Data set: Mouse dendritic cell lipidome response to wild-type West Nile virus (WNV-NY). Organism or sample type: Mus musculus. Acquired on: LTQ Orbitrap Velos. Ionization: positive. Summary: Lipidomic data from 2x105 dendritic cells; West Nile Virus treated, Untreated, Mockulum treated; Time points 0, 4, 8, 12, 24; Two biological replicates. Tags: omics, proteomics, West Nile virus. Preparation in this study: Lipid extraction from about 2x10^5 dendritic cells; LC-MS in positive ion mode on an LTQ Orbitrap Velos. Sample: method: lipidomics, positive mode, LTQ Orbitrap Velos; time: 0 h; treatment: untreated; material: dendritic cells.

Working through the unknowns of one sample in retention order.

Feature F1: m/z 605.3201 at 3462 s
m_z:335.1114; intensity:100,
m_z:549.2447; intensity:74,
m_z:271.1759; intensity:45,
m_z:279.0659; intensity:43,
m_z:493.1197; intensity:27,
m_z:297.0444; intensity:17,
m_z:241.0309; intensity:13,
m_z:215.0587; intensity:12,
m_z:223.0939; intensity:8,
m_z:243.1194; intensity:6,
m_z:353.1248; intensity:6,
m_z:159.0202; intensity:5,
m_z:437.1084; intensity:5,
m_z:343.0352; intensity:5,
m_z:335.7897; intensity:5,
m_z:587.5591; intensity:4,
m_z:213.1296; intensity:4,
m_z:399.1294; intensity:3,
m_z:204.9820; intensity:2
Ion formula C33H51O6P2+; adduct and structure open. A better scan would help confirm this. Some main peaks are unassigned, so the spectrum may be mixed.

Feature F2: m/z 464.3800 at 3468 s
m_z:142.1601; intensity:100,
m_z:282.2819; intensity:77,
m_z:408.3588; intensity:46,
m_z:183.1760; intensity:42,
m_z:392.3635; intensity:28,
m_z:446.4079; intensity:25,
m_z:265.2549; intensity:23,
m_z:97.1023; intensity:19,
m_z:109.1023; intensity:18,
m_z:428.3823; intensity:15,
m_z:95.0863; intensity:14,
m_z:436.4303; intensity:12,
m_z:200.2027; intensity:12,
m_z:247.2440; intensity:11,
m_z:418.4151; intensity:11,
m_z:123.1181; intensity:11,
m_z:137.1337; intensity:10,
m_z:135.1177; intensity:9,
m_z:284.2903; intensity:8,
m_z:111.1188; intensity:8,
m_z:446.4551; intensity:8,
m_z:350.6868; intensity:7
Low-mass fragments fit 142.1601 C9H20N+, 137.1337 C10H17+, 135.1177 C10H15+, 123.1181 C9H15+, 109.1023 C8H13+, 97.1023 C7H13+, 95.0863 C7H11+.

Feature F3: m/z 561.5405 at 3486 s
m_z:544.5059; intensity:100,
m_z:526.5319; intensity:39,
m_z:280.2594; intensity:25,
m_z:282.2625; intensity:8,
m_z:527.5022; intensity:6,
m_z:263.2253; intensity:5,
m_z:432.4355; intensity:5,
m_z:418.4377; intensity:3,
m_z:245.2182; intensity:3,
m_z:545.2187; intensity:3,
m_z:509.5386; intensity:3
Tentative composition C36H69N2O2+. A better scan would help confirm this.

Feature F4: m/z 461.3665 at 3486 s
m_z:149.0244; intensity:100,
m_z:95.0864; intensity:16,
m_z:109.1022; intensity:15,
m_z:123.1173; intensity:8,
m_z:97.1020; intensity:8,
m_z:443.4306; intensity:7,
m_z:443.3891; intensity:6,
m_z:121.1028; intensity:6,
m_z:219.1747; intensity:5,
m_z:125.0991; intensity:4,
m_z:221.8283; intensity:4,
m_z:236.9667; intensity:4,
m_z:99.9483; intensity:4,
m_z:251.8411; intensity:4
C29H49O4+; most likely C29H48O4 as [M+H]+. No structure assigned. Likely class: Benzene and substituted derivatives.
Ranked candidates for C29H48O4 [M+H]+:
  1-O-decyl 2-O-undecyl benzene-1,2-dicarboxylate, CCCCCCCCCCCOC(=O)c1ccccc1C(=O)OCCCCCCCCCC 19%
  2-henicosoxycarbonylbenzoic acid, CCCCCCCCCCCCCCCCCCCCCOC(=O)c1ccccc1C(=O)O 7%
  1-O-decyl 2-O-(9-methyldecyl) benzene-1,2-dicarboxylate, CCCCCCCCCCOC(=O)c1ccccc1C(=O)OCCCCCCCCC(C)C 3%
  not listed 71%
Peak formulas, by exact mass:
  149.0244 C8H5O3+
  123.1173 C9H15+
  121.1028 C9H13+
  109.1022 C8H13+
  97.1020 C7H13+
  95.0864 C7H11+

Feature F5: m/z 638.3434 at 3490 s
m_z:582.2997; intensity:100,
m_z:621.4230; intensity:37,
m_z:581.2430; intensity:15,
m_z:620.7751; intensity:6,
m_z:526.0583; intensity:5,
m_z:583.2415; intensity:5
Tentative composition C33H54NO7P2+. Another ion of the same compound would help confirm this. Some main peaks are unassigned, so the spectrum may be mixed.

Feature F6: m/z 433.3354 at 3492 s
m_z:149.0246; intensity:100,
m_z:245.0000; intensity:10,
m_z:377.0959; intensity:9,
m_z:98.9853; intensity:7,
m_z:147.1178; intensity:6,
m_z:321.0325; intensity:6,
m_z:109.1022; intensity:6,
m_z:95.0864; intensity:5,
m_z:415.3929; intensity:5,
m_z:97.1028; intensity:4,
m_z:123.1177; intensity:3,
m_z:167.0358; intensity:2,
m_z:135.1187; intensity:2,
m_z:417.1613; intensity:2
Formula candidates: C27H45O4+ 0.52. Top candidate: [M+H]+ of C27H44O4. Under C27H45O4+: assigned ions: 149.0246 C8H5O3+, 147.1178 C11H15+, 109.1022 C8H13+, 95.0864 C7H11+.

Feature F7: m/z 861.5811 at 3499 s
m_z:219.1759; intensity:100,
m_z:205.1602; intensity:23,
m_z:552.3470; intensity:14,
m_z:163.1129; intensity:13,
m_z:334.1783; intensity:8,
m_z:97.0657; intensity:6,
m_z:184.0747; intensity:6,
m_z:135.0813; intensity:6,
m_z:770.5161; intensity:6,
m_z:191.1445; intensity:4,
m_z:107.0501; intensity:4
Low-mass fragments fit 135.0813 C9H11O+, 97.0657 C6H9O+.

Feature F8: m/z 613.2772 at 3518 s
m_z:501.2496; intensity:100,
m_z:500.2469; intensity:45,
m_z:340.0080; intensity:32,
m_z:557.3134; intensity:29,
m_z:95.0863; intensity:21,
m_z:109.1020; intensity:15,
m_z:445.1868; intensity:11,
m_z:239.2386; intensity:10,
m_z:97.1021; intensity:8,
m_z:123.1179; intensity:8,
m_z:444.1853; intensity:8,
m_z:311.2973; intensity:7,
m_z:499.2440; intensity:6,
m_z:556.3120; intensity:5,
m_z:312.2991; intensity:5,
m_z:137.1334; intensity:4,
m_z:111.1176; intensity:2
Low-mass fragments fit 123.1179 C9H15+, 109.1020 C8H13+, 97.1021 C7H13+, 95.0863 C7H11+.

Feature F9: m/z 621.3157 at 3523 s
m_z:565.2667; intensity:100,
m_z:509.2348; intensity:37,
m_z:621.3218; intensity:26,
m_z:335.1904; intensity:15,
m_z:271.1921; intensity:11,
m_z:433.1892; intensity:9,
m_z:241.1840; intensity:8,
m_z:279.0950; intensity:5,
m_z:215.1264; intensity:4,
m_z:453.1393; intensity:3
Ion formula C33H51O7P2+; adduct and structure open. A better scan would help confirm this.

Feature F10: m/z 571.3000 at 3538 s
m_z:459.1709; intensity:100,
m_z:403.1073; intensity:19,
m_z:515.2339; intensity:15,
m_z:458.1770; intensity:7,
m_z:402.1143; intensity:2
Tentatively Belfosdil, CCCCOP(=O)(CC(CCOc1ccccc1)CP(=O)(OCCCC)OCCCC)OCCCC or a related isomer (C27H50O7P2, [M+Na]+). Likely class: Organic phosphonic acids and derivatives.
Ranked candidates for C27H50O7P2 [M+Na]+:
  Belfosdil, CCCCOP(=O)(CC(CCOc1ccccc1)CP(=O)(OCCCC)OCCCC)OCCCC 31%
  not listed 69%
Peak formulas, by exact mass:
  515.2339 C23H42NaO7P2+ loss of C4H8
  459.1709 C19H34NaO7P2+ loss of C8H16
  403.1073 C15H26NaO7P2+ loss of C12H24

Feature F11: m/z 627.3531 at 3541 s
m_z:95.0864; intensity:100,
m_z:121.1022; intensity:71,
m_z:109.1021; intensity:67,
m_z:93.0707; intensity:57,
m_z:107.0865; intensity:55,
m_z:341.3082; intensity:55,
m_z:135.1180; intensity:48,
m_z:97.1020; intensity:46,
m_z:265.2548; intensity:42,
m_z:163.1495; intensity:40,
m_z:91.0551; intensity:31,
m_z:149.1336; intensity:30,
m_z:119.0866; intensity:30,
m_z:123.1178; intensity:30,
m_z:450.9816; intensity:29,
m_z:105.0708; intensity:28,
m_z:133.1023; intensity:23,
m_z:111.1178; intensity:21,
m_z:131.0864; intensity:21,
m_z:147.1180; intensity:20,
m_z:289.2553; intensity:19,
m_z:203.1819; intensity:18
Low-mass fragments fit 163.1495 C12H19+, 149.1336 C11H17+, 147.1180 C11H15+, 135.1180 C10H15+, 133.1023 C10H13+, 131.0864 C10H11+, 123.1178 C9H15+, 121.1022 C9H13+, 119.0866 C9H11+, 111.1178 C8H15+, 109.1021 C8H13+, 107.0865 C8H11+, 105.0708 C8H9+, 97.1020 C7H13+, 95.0864 C7H11+, 93.0707 C7H9+, 91.0551 C7H7+. Commonly read as 91.0551 (benzyl or tropylium), though other structures fit. Formula candidates: C43H47O4+ 0.13.

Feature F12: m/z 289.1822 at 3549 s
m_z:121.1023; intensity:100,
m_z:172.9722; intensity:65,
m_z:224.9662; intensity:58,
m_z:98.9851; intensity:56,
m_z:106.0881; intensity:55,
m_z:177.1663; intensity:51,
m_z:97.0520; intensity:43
Tentative composition C18H25O3+.

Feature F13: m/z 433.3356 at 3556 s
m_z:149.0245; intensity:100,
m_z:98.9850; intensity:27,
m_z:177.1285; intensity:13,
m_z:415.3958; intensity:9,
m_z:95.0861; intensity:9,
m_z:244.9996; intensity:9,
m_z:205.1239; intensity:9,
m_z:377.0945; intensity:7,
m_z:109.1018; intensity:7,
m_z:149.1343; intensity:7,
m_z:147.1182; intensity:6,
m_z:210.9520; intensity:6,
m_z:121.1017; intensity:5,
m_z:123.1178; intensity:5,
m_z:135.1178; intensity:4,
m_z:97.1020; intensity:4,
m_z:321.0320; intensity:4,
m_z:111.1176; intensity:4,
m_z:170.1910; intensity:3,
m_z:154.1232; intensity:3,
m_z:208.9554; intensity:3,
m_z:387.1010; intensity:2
Tentative composition C27H45O4+.
Peak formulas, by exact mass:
  205.1239 C13H17O2+
  177.1285 C12H17O+
  149.1343 C11H17+
  149.0245 C8H5O3+
  147.1182 C11H15+
  135.1178 C10H15+
  123.1178 C9H15+
  121.1017 C9H13+
  109.1018 C8H13+
  95.0861 C7H11+

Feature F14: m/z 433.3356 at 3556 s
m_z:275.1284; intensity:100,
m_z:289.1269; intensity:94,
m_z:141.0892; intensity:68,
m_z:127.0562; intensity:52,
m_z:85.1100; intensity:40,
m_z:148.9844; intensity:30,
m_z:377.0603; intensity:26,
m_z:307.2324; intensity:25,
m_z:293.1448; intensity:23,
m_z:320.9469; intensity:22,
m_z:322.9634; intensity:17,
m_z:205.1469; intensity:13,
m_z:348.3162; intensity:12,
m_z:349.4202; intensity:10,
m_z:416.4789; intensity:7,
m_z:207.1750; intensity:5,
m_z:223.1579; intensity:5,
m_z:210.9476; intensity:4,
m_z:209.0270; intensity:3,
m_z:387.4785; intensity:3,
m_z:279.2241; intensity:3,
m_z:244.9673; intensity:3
Tentative composition C27H45O4+. A better scan would help confirm this. Some main peaks are unassigned, so the spectrum may be mixed.

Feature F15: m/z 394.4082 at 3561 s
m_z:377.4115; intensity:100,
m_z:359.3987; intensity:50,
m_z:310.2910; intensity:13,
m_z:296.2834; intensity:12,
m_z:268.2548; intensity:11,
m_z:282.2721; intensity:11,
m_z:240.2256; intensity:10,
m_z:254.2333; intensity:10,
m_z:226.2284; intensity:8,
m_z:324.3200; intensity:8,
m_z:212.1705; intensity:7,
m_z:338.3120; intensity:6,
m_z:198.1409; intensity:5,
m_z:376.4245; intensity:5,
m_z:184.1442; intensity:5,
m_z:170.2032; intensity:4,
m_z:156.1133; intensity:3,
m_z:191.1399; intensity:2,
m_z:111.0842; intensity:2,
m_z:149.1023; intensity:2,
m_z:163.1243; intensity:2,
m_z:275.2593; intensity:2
Ion formula C26H52NO+; adduct and structure open. A better scan would help confirm this. Some main peaks are unassigned, so the spectrum may be mixed.

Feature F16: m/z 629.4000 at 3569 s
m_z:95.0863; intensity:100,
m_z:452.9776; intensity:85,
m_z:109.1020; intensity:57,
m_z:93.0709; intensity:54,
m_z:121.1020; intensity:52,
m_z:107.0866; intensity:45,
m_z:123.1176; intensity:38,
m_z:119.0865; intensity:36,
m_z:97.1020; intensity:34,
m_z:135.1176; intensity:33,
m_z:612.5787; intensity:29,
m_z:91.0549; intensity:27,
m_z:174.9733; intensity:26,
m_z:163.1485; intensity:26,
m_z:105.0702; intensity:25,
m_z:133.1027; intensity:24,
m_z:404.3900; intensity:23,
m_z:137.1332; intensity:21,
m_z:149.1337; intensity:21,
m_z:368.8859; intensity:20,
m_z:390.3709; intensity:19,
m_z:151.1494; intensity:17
Low-mass fragments fit 151.1494 C11H19+, 149.1337 C11H17+, 137.1332 C10H17+, 135.1176 C10H15+, 133.1027 C10H13+, 123.1176 C9H15+, 121.1020 C9H13+, 119.0865 C9H11+, 109.1020 C8H13+, 107.0866 C8H11+, 105.0702 C8H9+, 97.1020 C7H13+, 95.0863 C7H11+, 93.0709 C7H9+, 91.0549 C7H7+. Commonly read as 91.0549 (benzyl or tropylium), though other structures fit.

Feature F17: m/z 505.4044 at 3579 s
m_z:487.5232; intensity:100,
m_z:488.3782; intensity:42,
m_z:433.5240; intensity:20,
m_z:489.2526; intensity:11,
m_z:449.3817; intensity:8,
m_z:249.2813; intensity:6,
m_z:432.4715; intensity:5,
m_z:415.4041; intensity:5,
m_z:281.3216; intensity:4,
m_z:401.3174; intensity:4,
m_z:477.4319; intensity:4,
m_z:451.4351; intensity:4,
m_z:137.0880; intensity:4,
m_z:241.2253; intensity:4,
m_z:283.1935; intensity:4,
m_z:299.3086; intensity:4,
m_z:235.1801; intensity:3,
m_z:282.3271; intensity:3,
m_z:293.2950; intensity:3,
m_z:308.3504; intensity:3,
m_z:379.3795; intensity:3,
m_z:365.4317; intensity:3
Tentative composition C30H53N2O4+.

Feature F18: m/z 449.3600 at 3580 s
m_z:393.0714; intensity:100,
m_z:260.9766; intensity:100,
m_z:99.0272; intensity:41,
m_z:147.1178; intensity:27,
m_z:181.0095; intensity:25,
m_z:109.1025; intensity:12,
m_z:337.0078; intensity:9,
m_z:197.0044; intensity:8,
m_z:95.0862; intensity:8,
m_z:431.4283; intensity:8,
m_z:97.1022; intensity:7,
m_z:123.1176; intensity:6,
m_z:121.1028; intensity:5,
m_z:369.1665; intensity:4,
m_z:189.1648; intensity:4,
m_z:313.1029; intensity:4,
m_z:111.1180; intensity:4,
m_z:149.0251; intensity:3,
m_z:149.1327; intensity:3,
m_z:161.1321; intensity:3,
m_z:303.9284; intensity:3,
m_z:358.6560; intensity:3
Low-mass fragments fit 147.1178 C11H15+, 123.1176 C9H15+, 109.1025 C8H13+, 97.1022 C7H13+, 95.0862 C7H11+.

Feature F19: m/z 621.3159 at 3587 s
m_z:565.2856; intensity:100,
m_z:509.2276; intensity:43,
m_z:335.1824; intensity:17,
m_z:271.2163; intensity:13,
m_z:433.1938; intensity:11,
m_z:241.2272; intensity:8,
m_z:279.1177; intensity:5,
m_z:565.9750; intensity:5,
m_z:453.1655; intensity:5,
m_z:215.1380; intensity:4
Ion formula C33H51O7P2+; adduct and structure open. A better scan would help confirm this.

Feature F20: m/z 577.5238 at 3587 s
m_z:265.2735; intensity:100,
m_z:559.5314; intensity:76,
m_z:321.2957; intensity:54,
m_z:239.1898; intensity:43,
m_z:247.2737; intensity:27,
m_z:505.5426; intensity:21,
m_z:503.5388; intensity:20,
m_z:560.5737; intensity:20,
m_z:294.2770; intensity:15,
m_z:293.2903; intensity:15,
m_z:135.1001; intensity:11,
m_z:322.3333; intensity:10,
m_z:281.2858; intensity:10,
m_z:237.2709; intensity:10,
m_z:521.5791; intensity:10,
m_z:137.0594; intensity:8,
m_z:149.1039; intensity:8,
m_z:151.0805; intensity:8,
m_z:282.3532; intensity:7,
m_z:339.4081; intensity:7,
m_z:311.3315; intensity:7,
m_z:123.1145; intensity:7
Ion formula C37H69O4+; adduct and structure open. A better scan would help confirm this. Some main peaks are unassigned, so the spectrum may be mixed.

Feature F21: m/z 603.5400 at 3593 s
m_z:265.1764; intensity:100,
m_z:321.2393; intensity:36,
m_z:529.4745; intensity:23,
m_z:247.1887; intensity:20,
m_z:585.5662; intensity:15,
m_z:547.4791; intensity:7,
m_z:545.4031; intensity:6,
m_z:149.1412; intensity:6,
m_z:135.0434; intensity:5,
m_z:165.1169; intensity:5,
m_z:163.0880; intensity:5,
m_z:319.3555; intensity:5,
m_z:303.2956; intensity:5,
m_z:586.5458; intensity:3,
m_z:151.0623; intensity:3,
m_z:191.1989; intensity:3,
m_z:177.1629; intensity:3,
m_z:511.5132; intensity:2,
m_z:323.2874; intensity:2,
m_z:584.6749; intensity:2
Tentative composition C39H71O4+.

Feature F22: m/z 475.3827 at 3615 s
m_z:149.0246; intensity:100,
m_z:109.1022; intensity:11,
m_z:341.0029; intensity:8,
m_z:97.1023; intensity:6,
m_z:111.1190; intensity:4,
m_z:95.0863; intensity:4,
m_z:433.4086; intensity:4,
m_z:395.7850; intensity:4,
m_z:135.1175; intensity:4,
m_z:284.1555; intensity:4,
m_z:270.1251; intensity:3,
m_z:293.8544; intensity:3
C30H51O4+; most likely C30H50O4 as [M+H]+. No structure assigned. Likely class: Benzene and substituted derivatives.
Ranked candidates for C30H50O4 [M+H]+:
  Diundecyl phthalate, CCCCCCCCCCCOC(=O)c1ccccc1C(=O)OCCCCCCCCCCC 30%
  bis(9-methyldecyl) benzene-1,2-dicarboxylate, CC(C)CCCCCCCCOC(=O)c1ccccc1C(=O)OCCCCCCCCC(C)C 11%
  2-docosoxycarbonylbenzoic acid, CCCCCCCCCCCCCCCCCCCCCCOC(=O)c1ccccc1C(=O)O 8%
  1-O-decyl 2-O-dodecyl benzene-1,2-dicarboxylate, CCCCCCCCCCCCOC(=O)c1ccccc1C(=O)OCCCCCCCCCC 5%
  diundecan-2-yl benzene-1,2-dicarboxylate, CCCCCCCCCC(C)OC(=O)c1ccccc1C(=O)OC(C)CCCCCCCCC 4%
  not listed 42%
Peak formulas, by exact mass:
  149.0246 C8H5O3+
  109.1022 C8H13+
  97.1023 C7H13+
  95.0863 C7H11+
